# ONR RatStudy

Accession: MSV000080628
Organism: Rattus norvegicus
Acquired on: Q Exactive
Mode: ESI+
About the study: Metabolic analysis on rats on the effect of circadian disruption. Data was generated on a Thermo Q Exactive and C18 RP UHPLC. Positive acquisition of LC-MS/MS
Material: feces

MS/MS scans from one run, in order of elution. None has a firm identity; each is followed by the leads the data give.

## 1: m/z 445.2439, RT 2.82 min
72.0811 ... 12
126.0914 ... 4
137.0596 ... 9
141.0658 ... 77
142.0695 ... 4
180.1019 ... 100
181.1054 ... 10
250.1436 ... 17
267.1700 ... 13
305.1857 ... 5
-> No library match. Ranked ion formulas (unconfirmed): C23H33N4O5+, score 0.24. Low-mass fragments fit 141.0658 C6H9N2O2+, 72.0811 C4H10N+.

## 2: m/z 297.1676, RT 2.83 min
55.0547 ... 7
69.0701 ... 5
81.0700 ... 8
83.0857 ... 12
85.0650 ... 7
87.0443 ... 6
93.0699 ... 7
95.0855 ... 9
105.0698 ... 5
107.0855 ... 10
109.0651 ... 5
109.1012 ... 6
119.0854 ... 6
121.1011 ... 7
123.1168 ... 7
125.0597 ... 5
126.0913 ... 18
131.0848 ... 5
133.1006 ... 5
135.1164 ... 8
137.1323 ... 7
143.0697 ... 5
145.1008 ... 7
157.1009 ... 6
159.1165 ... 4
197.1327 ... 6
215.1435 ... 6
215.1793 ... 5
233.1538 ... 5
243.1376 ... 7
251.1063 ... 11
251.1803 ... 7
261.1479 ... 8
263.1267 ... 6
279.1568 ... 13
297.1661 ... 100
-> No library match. No confident formula. Mass differences fit H2O to 279.1568. Low-mass fragments fit 159.1165 C12H15+, 157.1009 C12H13+, 145.1008 C11H13+, 137.1323 C10H17+, 135.1164 C10H15+, 133.1006 C10H13+, 131.0848 C10H11+, 123.1168 C9H15+, 121.1011 C9H13+, 119.0854 C9H11+, 109.1012 C8H13+, 107.0855 C8H11+, 105.0698 C8H9+, 95.0855 C7H11+, 93.0699 C7H9+, 87.0443 C4H7O2+, 85.0650 C5H9O+, 83.0857 C6H11+, 81.0700 C6H9+, 69.0701 C5H9+, 55.0547 C4H7+.

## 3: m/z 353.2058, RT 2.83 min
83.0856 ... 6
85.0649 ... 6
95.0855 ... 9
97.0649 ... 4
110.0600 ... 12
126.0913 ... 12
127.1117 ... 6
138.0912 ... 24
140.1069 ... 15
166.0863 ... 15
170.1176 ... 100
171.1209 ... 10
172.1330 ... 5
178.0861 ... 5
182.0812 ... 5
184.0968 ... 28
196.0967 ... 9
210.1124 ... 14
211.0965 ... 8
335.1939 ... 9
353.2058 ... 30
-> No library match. Ranked ion formulas (unconfirmed): C18H29N2O5+, score 0.61. The first would be C18H28N2O5 as [M+H]+. Under C18H29N2O5+: assigned ions: 211.0965 C11H15O4+, 210.1124 C11H16NO3+, 196.0967 C10H14NO3+, 184.0968 C9H14NO3+, 182.0812 C9H12NO3+, 178.0861 C10H12NO2+, 172.1330 C9H18NO2+, 170.1176 C9H16NO2+, 166.0863 C9H12NO2+, 140.1069 C8H14NO+, 138.0912 C8H12NO+, 127.1117 C8H15O+, 126.0913 C7H12NO+, 110.0600 C6H8NO+, 97.0649 C6H9O+, 95.0855 C7H11+, 85.0649 C5H9O+, 83.0856 C6H11+.

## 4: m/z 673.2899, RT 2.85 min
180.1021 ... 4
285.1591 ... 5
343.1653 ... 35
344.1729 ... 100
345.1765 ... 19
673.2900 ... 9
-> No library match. Ranked ion formulas (unconfirmed): C41H41N2O7+, score 0.08.

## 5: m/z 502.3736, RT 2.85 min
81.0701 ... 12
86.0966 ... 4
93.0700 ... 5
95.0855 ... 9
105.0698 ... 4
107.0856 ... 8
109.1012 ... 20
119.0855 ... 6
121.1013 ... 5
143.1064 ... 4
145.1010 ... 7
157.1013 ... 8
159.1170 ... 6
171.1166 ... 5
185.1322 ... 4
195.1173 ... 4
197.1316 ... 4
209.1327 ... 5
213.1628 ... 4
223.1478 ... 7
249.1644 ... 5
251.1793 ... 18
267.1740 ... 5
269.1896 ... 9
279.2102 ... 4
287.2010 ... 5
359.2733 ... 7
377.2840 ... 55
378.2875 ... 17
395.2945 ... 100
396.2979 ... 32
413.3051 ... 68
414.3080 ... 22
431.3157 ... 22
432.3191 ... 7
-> C27H52NO7+; most likely C27H48O7 as [M+NH4]+. No structure assigned.

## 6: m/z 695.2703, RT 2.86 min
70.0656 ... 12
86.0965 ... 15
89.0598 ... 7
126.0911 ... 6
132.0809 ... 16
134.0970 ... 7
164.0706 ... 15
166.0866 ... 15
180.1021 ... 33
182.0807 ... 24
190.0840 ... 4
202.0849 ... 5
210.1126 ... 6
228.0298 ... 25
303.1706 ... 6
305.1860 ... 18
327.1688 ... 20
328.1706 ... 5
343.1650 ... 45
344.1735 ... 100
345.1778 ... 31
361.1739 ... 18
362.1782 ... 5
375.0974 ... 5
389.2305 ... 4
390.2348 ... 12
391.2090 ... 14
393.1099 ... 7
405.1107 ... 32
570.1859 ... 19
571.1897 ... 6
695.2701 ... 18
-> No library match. Ranked ion formulas (unconfirmed): C25H47N2O20+, score 0.40. Low-mass fragments fit 134.0970 C9H12N+, 132.0809 C9H10N+, 89.0598 C4H9O2+, 86.0965 C5H12N+, 70.0656 C4H8N+. Often a marker: 86.0965 (leucine or isoleucine immonium); isomers are possible.

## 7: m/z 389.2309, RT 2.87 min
55.0547 ... 1 (C4H7+)
70.0655 ... 1
81.0700 ... 2 (C6H9+)
83.0857 ... 1 (C6H11+)
85.0650 ... 1 (C5H9O+)
86.0966 ... 1
93.0699 ... 1 (C7H9+)
95.0854 ... 2 (C7H11+)
105.0699 ... 1 (C8H9+)
107.0856 ... 1 (C8H11+)
109.1013 ... 1 (C8H13+)
119.0858 ... 1 (C9H11+)
121.1013 ... 1 (C9H13+)
126.0913 ... 3
131.0856 ... 1 (C10H11+)
133.1014 ... 1 (C10H13+)
134.0965 ... 1
145.1015 ... 1 (C11H13+)
147.1171 ... 1 (C11H15+)
149.0966 ... 1 (C10H13O+)
159.1172 ... 1 (C12H15+)
161.0963 ... 1 (C11H13O+)
349.2387 ... 1 (C21H33O4+ (HNaO lost))
353.2486 ... 1
371.2193 ... 20 (C21H32NaO4+ (H2O lost))
372.2234 ... 5
389.2315 ... 100 (precursor)
-> Ion formula probably C21H34NaO5+.

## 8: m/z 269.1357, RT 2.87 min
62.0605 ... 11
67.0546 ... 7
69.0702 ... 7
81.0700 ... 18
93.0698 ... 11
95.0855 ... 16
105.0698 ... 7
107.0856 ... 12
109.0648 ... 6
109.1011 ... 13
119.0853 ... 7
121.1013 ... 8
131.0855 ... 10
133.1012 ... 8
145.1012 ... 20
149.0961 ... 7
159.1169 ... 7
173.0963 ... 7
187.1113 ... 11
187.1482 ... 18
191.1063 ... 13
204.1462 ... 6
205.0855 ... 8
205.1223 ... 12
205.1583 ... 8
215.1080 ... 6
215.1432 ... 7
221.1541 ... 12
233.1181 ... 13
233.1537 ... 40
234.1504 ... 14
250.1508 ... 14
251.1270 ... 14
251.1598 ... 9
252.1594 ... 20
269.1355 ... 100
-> The ion is C12H22NaO5+. Another ion of the same compound would help confirm this.

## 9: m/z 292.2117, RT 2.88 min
67.0546 ... 16 (C5H7+)
69.0702 ... 18 (C5H9+)
71.0495 ... 26 (C4H7O+)
79.0544 ... 9 (C6H7+)
81.0700 ... 22 (C6H9+)
83.0857 ... 10 (C6H11+)
87.0441 ... 19 (C4H7O2+)
93.0699 ... 14 (C7H9+)
95.0491 ... 10 (C6H7O+)
95.0855 ... 24 (C7H11+)
97.0649 ... 8 (C6H9O+)
99.0441 ... 100 (C5H7O2+)
105.0698 ... 12 (C8H9+)
107.0854 ... 12 (C8H11+)
109.1012 ... 17 (C8H13+)
111.0805 ... 16 (C7H11O+)
113.0596 ... 10 (C6H9O2+)
115.0389 ... 23 (C5H7O3+)
117.0546 ... 43 (C5H9O3+)
119.0854 ... 16 (C9H11+)
123.0803 ... 24 (C8H11O+)
133.1012 ... 12 (C10H13+)
137.0959 ... 11 (C9H13O+)
139.0753 ... 25 (C8H11O2+)
145.1012 ... 10 (C11H13+)
147.1167 ... 12 (C11H15+)
151.0751 ... 9 (C9H11O2+)
161.1327 ... 10 (C12H17+)
175.1481 ... 13 (C13H19+)
203.1431 ... 9 (C14H19O+ (H11NO4 lost))
221.1538 ... 37 (C14H21O2+ (H9NO3 lost))
229.1225 ... 11
239.1637 ... 23 (C14H23O3+ (2 H2O + NH3 lost))
247.1692 ... 13
275.1266 ... 20
275.1986 ... 10
-> Tentatively the lipid FA 14:1;O3 (C14H26O5, [M+NH4]+).

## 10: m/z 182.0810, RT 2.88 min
57.0704 ... 11 (C4H9+)
72.0810 ... 100
100.0756 ... 12 (C5H10NO+ (C4H2O2 lost))
113.9637 ... 10
119.0855 ... 5
136.0756 ... 59 (C8H10NO+ (CH2O2 lost))
137.0792 ... 5
156.1384 ... 12
164.0706 ... 83 (C9H10NO2+ (H2O lost))
165.0742 ... 9
-> The ion is C9H12NO3+.

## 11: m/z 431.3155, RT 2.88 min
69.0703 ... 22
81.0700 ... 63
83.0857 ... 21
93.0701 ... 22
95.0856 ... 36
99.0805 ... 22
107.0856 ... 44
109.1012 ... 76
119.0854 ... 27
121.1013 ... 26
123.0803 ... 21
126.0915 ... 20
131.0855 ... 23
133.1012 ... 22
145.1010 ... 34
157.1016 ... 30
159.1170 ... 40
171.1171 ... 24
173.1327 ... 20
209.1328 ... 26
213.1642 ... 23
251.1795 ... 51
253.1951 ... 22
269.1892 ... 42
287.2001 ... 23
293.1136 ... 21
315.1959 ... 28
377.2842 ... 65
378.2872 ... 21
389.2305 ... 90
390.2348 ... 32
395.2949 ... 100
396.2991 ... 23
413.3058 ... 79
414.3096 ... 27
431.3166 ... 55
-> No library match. No confident formula. Mass differences fit H2O to 413.3058, 2 H2O to 395.2949, 3 H2O to 377.2842. Low-mass fragments fit 173.1327 C13H17+, 171.1171 C13H15+, 159.1170 C12H15+, 157.1016 C12H13+, 145.1010 C11H13+, 133.1012 C10H13+, 131.0855 C10H11+, 126.0915 C7H12NO+, 121.1013 C9H13+, 119.0854 C9H11+, 109.1012 C8H13+, 107.0856 C8H11+, 99.0805 C6H11O+, 95.0856 C7H11+, 93.0701 C7H9+, 83.0857 C6H11+, 81.0700 C6H9+, 69.0703 C5H9+.

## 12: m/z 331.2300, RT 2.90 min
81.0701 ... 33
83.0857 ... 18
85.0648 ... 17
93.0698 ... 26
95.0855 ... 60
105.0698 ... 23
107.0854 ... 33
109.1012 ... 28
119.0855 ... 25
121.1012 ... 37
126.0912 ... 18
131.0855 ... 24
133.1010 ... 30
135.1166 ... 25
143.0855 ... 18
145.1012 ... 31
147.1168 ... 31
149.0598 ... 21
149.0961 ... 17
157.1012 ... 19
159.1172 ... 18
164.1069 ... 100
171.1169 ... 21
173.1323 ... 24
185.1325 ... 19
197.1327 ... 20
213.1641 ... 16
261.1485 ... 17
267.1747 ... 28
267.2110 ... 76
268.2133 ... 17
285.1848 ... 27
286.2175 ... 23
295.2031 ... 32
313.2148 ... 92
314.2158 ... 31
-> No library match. No confident formula. Low-mass fragments fit 131.0855 C10H11+, 121.1012 C9H13+, 119.0855 C9H11+, 109.1012 C8H13+, 107.0854 C8H11+, 105.0698 C8H9+, 95.0855 C7H11+, 93.0698 C7H9+, 85.0648 C5H9O+, 83.0857 C6H11+, 81.0701 C6H9+.

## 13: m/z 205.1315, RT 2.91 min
56.9655 ... 6
91.0546 ... 5 (C7H7+)
93.0700 ... 3 (C7H9+)
105.0704 ... 5 (C8H9+)
107.0856 ... 4 (C8H11+ (C2H7N2NaO lost))
113.9641 ... 6
117.0700 ... 6 (C9H9+ (CH9N2NaO lost))
119.0861 ... 6 (C9H11+ (CH7N2NaO lost))
131.0856 ... 8 (C10H11+ (H7N2NaO lost))
139.9829 ... 5
145.1013 ... 15
147.0807 ... 10
149.0236 ... 7
159.0808 ... 5
159.1171 ... 10
174.0723 ... 5
178.1203 ... 71 (C9H17NNaO+ (HCN lost))
179.1243 ... 6
187.1118 ... 9
187.1485 ... 5
205.1319 ... 100 (precursor)
-> The ion is C10H18N2NaO+. This scan alone may not settle the call.

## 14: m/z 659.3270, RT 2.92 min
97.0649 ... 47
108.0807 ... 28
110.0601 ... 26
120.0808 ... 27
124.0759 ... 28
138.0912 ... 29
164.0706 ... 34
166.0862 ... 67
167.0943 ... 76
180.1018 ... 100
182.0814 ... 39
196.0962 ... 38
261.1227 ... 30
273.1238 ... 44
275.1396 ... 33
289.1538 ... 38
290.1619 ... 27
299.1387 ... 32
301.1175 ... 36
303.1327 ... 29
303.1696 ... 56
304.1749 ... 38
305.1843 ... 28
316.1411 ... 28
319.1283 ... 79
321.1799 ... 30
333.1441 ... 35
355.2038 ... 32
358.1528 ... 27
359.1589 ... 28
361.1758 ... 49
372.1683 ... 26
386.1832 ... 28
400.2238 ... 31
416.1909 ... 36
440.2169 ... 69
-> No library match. No confident formula. Low-mass fragments fit 124.0759 C7H10NO+, 120.0808 C8H10N+, 110.0601 C6H8NO+, 108.0807 C7H10N+, 97.0649 C6H9O+. Often a marker: 120.0808 (phenylalanine immonium); isomers are possible.

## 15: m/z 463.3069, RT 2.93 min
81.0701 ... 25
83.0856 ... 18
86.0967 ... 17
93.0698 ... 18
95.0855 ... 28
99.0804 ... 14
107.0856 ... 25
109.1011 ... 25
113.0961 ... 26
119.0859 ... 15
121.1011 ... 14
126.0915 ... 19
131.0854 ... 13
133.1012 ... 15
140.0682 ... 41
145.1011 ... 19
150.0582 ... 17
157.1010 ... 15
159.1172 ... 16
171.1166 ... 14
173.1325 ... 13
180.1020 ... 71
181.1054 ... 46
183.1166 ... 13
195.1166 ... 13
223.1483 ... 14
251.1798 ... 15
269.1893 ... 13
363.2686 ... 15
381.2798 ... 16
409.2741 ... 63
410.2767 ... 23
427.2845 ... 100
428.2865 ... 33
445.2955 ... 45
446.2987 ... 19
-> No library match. No confident formula. Mass differences fit H2O to 445.2955, 2 H2O to 427.2845, 3 H2O to 409.2741. Low-mass fragments fit 173.1325 C13H17+, 171.1166 C13H15+, 159.1172 C12H15+, 157.1010 C12H13+, 145.1011 C11H13+, 133.1012 C10H13+, 131.0854 C10H11+, 126.0915 C7H12NO+, 121.1011 C9H13+, 119.0859 C9H11+, 113.0961 C7H13O+, 109.1011 C8H13+, 107.0856 C8H11+, 95.0855 C7H11+, 93.0698 C7H9+, 86.0967 C5H12N+, 83.0856 C6H11+, 81.0701 C6H9+. Often a marker: 86.0967 (leucine or isoleucine immonium); isomers are possible.

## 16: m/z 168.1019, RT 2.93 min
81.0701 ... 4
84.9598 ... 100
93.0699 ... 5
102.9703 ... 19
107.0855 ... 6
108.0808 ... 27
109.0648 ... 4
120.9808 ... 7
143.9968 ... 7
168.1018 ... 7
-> Ion formula probably C9H14NO2+. Much of the strong signal is not assigned to this ion.
